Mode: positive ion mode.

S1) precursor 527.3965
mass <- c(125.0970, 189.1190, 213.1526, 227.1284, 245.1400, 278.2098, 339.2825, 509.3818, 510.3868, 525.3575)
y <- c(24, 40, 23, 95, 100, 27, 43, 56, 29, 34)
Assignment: Best ion formula, uncertain: C30H55O7+. Eluted at 474 s.

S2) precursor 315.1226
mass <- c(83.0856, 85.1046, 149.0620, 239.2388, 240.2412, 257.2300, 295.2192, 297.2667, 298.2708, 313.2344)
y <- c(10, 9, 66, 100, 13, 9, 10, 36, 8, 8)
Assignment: Best ion formula, uncertain: C18H19O5+. A better scan would help confirm this. Much of the strong signal is not assigned to this ion. Eluted at 471 s.

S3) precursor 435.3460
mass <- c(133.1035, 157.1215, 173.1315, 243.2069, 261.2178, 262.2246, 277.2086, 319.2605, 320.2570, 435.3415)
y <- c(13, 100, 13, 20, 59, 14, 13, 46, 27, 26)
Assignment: Best ion formula, uncertain: C27H47O4+. Eluted at 470 s.

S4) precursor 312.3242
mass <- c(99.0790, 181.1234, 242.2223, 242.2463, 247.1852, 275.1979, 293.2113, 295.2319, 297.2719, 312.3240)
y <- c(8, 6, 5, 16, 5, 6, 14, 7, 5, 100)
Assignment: Best ion formula, uncertain: C20H42NO+. A better scan would help confirm this. Eluted at 476 s.

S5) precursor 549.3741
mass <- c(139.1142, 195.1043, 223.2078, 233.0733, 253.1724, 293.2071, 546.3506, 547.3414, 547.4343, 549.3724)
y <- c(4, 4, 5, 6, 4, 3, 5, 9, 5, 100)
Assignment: Ion formula C30H54NaO7+; adduct and structure open. This ion alone may not settle the call. Eluted at 472 s.

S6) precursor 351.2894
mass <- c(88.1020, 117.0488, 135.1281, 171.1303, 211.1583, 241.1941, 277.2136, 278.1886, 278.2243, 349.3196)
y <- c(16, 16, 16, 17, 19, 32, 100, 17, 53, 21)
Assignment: Best ion formula, uncertain: C22H39O3+. A better scan would help confirm this. Much of the strong signal is not assigned to this ion. Eluted at 470 s.

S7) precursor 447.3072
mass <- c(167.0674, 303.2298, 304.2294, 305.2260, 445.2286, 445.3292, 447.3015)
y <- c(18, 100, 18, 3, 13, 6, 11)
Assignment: Best ion formula, uncertain: C25H44NaO5+. Eluted at 470 s.

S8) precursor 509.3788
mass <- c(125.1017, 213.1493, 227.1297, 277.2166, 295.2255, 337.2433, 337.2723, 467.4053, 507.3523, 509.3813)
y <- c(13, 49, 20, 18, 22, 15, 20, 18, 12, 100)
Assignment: Best ion formula, uncertain: C30H53O6+. A better scan would help confirm this. Eluted at 471 s.

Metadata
Organism: Homo sapiens
Mass spectrometer: maXis
Material: skin swab
Method: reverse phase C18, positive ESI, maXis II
Clinical group: deceased
Extract: 80% methanol
Treatment: decomposition of donor body outdoors
Title: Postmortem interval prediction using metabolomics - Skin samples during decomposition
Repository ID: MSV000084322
